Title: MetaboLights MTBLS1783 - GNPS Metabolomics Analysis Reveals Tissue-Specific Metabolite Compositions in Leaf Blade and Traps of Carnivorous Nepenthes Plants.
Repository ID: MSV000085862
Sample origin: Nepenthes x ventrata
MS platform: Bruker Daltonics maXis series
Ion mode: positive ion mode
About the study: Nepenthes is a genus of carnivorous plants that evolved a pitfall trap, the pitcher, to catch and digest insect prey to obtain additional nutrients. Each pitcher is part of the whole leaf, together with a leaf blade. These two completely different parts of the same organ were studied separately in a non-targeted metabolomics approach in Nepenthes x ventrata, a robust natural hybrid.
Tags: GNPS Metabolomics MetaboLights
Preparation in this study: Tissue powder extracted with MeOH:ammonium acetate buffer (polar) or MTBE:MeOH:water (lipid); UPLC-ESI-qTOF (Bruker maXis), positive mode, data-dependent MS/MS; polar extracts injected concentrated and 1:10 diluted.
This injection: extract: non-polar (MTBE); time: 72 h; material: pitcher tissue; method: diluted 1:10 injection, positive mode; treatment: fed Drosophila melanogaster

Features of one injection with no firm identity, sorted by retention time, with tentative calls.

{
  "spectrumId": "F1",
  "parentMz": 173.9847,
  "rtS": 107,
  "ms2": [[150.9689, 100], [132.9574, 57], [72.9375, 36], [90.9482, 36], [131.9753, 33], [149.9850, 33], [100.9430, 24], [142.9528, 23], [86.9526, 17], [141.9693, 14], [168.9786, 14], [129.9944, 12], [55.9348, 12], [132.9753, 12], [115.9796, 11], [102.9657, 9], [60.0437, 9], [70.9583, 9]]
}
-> Likely inorganic or metal-containing ion. (p = 0.80)

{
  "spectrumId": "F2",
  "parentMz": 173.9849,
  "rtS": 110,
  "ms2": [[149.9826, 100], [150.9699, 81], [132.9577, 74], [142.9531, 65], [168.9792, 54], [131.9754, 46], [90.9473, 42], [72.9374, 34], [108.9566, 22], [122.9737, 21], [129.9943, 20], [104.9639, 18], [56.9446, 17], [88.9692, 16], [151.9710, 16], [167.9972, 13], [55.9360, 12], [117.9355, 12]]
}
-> Likely inorganic or metal-containing ion. (p = 0.80)

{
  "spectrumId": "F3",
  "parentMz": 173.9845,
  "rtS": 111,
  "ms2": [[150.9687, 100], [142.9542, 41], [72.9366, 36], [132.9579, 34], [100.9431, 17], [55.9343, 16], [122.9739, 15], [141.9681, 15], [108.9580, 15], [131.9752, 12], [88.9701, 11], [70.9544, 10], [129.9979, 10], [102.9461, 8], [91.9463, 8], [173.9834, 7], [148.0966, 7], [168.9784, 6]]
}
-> Likely inorganic or metal-containing ion. (p = 0.80)

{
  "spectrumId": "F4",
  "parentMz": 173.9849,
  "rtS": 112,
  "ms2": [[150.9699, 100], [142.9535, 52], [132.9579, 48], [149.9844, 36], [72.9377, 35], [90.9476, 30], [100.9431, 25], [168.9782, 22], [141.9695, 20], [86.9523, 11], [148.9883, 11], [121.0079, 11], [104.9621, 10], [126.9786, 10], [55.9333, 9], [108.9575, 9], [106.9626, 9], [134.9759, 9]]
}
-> Likely inorganic or metal-containing ion. (p = 0.80)

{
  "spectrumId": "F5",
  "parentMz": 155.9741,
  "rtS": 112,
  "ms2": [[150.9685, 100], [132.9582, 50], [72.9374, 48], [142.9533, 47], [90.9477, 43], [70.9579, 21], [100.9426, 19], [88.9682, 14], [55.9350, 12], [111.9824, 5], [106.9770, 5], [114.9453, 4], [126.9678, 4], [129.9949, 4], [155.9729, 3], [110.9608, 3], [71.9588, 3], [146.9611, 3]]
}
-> Likely inorganic or metal-containing ion. (p = 0.80)

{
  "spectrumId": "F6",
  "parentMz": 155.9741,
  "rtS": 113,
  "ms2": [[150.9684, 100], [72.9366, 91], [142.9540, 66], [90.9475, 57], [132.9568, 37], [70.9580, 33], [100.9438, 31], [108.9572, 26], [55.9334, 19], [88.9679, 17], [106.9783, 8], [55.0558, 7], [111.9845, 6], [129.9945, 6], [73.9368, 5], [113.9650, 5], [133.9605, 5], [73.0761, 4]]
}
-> Likely inorganic or metal-containing ion. (p = 0.80)

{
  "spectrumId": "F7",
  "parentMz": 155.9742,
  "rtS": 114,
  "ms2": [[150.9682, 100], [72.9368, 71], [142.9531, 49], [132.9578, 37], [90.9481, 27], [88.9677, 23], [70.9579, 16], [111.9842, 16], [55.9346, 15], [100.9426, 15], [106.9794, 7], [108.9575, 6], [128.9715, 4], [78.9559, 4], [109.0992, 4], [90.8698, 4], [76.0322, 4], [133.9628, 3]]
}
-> Likely inorganic or metal-containing ion. (p = 0.80)

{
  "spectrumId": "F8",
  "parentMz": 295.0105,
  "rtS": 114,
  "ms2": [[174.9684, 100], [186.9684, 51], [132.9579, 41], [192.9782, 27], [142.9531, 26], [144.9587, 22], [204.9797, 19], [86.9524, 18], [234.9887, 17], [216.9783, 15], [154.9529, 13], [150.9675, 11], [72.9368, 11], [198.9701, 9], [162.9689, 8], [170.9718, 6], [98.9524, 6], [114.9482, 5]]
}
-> Likely inorganic or metal-containing ion. (p = 0.80)

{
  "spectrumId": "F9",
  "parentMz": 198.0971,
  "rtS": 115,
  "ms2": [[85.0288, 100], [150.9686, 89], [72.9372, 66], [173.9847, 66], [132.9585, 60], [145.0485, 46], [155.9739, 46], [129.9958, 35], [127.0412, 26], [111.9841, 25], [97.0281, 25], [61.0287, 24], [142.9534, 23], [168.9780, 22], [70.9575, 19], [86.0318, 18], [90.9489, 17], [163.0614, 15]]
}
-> Likely inorganic or metal-containing ion. (p = 0.80)

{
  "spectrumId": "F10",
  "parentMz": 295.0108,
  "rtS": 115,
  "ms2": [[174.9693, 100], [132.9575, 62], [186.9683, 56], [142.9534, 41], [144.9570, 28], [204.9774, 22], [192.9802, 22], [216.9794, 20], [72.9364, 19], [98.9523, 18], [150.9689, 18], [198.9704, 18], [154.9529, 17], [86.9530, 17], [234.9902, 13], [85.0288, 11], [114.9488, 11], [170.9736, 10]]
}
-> Likely inorganic or metal-containing ion. (p = 0.80)

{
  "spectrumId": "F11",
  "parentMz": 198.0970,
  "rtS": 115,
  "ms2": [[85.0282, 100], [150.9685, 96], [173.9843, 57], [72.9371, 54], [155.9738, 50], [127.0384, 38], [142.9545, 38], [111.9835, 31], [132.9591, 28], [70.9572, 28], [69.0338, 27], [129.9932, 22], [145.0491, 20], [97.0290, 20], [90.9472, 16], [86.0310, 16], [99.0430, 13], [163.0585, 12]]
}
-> Likely inorganic or metal-containing ion. (p = 0.80)

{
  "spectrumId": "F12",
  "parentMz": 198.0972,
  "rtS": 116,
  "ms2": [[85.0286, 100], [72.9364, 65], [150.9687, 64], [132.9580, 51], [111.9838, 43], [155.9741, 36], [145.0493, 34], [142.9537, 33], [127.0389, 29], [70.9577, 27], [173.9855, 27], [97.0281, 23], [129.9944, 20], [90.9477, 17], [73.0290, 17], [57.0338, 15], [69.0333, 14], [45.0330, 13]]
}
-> Likely inorganic or metal-containing ion. (p = 0.80)

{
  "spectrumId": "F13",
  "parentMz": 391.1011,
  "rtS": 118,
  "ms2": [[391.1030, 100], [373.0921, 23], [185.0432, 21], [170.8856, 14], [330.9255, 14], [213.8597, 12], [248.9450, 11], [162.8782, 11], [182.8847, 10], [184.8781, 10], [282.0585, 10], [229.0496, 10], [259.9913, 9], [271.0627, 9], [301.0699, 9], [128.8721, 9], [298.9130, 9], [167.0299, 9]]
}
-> Mass differences fit H2O to 373.0921, C6H10O5 to 229.0496. No confident formula. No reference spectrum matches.

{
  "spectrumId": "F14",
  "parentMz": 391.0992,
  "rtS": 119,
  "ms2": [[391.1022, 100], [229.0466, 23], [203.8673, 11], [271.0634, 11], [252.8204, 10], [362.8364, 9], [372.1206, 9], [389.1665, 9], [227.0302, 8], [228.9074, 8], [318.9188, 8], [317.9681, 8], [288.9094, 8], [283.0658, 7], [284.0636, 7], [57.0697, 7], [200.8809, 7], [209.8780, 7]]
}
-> Mass differences fit C6H10O5 to 229.0466. Fragments with one fitting formula: 57.0697 C4H9+. No confident formula. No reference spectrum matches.

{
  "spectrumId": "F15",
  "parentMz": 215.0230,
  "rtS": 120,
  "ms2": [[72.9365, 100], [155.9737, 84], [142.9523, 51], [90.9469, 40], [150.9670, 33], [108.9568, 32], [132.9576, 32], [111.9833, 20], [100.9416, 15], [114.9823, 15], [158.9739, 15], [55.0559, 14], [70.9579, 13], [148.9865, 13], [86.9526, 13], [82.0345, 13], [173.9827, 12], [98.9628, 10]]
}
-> Likely inorganic or metal-containing ion. (p = 0.80)

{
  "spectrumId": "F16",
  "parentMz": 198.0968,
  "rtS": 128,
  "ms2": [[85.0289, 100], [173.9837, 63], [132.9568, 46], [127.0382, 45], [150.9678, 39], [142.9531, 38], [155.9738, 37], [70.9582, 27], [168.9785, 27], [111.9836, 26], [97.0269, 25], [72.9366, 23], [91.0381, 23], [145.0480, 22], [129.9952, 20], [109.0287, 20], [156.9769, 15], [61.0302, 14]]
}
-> Tentative composition C6H16NO6+. Some main peaks are unassigned, so the spectrum may be mixed.

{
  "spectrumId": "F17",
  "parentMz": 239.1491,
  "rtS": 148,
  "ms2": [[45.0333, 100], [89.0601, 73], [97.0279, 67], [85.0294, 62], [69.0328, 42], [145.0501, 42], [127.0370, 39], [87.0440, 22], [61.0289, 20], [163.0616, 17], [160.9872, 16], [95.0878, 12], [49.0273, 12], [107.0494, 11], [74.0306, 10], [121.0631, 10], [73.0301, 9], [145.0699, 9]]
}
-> Tentative composition C10H23O6+. This spectrum alone may not be enough to confirm it. (p = 0.62).
Chance of each structure for C10H22O6 [M+H]+: pentaethylene glycol, OCCOCCOCCOCCOCCO 0.41 | not listed 0.59

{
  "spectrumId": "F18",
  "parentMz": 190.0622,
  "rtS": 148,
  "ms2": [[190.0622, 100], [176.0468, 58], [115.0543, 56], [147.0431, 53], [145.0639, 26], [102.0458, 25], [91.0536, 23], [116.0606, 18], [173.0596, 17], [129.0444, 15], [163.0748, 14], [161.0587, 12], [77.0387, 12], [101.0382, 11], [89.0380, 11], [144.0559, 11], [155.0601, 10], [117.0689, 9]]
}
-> Mass differences fit CH2O2 to 144.0559. Fragments with one fitting formula: 91.0536 C7H7+, 89.0380 C7H5+, 77.0387 C6H5+. Possible markers: 91.0536 (benzyl or tropylium). Formula candidates: C7H13NO3P+, score 0.60. If right, neutral C7H12NO3P, [M+H]+. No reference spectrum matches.

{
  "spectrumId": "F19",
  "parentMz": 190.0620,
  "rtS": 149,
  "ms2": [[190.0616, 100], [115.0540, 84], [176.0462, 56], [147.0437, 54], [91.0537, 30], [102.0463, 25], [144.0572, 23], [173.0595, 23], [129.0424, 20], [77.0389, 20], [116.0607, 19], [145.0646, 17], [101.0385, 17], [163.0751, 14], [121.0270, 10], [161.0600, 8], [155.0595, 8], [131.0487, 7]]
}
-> Mass differences fit CH2O2 to 144.0572. Fragments with one fitting formula: 91.0537 C7H7+, 77.0389 C6H5+. Possible markers: 91.0537 (benzyl or tropylium). Formula candidates: C7H13NO3P+, score 0.69. If right, neutral C7H12NO3P, [M+H]+. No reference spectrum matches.

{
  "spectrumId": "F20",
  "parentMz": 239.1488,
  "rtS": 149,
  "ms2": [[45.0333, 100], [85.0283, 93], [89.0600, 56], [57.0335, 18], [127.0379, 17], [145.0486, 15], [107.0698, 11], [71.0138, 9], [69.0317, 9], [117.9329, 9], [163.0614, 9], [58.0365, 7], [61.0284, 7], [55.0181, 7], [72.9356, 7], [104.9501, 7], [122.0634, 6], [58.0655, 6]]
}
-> Fragments with one fitting formula: 107.0698 C4H11O3+, 89.0600 C4H9O2+, 61.0284 C2H5O2+, 58.0655 C3H8N+, 45.0333 C2H5O+. Possible markers: 89.0600 (polyethylene glycol unit). Formula candidates: C10H23O6+, score 0.43; C11H19N4O2+, score 0.13. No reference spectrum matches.

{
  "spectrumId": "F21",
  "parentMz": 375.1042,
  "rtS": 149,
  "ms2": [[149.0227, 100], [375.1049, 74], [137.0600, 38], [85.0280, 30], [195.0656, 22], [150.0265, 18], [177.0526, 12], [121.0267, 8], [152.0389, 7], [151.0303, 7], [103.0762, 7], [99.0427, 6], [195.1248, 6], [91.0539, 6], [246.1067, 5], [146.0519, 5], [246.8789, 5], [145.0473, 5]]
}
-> Tentative composition C17H20NaO8+. A better scan would help confirm this. (p = 0.84)

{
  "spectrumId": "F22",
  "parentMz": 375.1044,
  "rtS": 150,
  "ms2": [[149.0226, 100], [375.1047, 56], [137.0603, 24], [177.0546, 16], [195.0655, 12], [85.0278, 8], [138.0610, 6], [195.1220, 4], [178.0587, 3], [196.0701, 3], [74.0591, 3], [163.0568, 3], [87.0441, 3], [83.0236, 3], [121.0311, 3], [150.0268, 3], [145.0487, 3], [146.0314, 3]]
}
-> Tentative composition C17H20NaO8+. A better scan would help confirm this. (p = 0.84)

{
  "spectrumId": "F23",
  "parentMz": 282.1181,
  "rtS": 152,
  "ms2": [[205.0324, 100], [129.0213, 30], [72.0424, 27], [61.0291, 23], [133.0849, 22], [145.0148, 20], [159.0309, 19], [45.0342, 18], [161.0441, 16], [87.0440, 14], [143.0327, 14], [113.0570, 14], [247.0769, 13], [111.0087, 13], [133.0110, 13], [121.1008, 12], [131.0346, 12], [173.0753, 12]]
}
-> Fragments with one fitting formula: 87.0440 C4H7O2+, 61.0291 C2H5O2+, 45.0342 C2H5O+. No confident formula. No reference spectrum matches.

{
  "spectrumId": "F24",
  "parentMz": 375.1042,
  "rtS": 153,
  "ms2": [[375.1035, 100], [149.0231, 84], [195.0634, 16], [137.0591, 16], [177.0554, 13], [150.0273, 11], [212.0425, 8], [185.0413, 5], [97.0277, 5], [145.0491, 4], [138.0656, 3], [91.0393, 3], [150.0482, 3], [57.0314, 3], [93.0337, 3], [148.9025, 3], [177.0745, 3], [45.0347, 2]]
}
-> Tentative composition C17H20NaO8+. A better scan would help confirm this. (p = 0.83)

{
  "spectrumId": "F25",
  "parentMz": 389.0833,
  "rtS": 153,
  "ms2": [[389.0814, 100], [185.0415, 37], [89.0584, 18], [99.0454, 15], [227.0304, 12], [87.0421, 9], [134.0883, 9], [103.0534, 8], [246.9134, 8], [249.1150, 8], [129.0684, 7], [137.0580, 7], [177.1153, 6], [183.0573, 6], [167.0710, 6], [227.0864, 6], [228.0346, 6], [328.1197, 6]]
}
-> Mass differences fit C6H10O5 to 227.0304. Ion formula C17H18NaO9+; adduct and structure open. A better scan would help confirm this.
